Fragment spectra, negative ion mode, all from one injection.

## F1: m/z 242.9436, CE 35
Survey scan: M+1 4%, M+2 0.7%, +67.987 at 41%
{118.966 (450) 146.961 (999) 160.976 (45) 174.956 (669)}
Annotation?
Reads as inorganic or metal-containing ion. This scan alone may not settle the call. Elutes at 12.1 min.

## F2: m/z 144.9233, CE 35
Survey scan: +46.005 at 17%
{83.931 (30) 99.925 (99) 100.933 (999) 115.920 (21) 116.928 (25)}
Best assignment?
Reads as inorganic or metal-containing ion. Elutes at 12.1 min.

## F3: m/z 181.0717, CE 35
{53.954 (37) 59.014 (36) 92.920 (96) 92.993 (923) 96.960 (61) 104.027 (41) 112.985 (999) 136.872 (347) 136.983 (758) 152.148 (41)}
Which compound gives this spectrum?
Ion formula probably C6H13O6-. Some main peaks are unassigned, so the spectrum may be mixed. The spectrum may be mixed. Elutes at 12.1 min.

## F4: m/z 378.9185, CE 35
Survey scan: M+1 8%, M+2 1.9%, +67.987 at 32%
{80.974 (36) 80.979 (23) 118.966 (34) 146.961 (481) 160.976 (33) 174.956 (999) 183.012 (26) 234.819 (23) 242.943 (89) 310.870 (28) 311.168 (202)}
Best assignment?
Reads as inorganic or metal-containing ion. Elutes at 12.1 min.

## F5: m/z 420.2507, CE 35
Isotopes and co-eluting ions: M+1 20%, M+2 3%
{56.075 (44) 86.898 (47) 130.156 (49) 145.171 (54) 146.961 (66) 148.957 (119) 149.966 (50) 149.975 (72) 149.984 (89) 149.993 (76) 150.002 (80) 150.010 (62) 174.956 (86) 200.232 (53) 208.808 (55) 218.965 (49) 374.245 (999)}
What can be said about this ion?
Ion formula probably C22H34N3O5-. Elutes at 12.1 min.
Fragment ions: 374.245 C21H32N3O3- loss of CH2O2 | 145.171 C8H21N2-

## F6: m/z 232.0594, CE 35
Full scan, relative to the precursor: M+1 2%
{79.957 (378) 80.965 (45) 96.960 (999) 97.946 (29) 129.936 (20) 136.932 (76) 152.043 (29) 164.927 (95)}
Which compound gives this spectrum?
Reads as multiply charged ion. This ion alone may not settle the call. Elutes at 12.2 min.

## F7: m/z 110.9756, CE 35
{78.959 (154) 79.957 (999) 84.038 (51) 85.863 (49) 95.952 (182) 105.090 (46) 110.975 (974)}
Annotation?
Reads as magnesium adduct ion (MgC3H3OS-). The spectrum may be mixed. Elutes at 12.2 min.

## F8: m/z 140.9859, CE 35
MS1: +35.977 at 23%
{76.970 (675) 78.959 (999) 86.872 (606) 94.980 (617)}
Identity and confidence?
Reads as inorganic or metal-containing ion. Elutes at 12.2 min.

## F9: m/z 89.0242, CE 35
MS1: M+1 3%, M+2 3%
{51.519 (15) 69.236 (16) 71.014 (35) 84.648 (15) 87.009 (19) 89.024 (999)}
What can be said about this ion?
Ion C3H5O3-, likely [M-H]- of C3H6O3; structure open. Elutes at 12.2 min.

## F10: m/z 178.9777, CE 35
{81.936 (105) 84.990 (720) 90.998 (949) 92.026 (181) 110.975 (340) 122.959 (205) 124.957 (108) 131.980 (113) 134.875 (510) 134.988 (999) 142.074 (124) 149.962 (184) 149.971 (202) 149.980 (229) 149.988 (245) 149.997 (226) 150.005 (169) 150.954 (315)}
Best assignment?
Reads as inorganic or metal-containing ion. The spectrum may be mixed. Elutes at 12.2 min.

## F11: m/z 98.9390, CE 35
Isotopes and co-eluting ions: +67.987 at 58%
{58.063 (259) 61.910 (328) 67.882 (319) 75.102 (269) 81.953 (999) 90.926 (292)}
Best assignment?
Reads as inorganic or metal-containing ion. Elutes at 12.3 min.

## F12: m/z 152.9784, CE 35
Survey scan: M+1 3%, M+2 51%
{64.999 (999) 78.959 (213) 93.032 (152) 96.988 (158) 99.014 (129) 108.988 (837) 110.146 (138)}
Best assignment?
Reads as inorganic or metal-containing ion. This scan alone may not settle the call. Elutes at 12.3 min.

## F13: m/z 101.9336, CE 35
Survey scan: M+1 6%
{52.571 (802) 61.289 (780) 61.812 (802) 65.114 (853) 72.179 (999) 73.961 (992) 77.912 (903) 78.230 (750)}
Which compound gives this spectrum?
Reads as inorganic or metal-containing ion. This scan alone may not settle the call. Elutes at 12.3 min.

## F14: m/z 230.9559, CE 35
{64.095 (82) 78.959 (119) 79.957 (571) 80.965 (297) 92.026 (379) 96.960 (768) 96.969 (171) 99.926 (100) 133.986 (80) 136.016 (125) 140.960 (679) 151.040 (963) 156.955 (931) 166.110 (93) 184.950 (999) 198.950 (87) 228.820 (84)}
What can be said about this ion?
Reads as inorganic or metal-containing ion. The spectrum may be mixed. Elutes at 12.3 min.

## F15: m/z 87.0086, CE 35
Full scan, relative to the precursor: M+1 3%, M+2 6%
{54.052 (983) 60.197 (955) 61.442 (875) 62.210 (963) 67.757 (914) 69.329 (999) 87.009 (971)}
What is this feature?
The ion is C3H3O3-. May be an in-source fragment. Some main peaks are unassigned, so the spectrum may be mixed. Elutes at 12.4 min.

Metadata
Species: Homo sapiens
Instrument: Thermo Fusion Tribrid Orbitrap
Material: colon biopsy
Treatment: none (non-IBD control)
Clinical group: non-IBD control
Sample metadata: chromatography: Reversed phase; ACQUITY UPLC CSH C18 (100 x 1 mm, 1.7 um); sample source: Biopsy
Project: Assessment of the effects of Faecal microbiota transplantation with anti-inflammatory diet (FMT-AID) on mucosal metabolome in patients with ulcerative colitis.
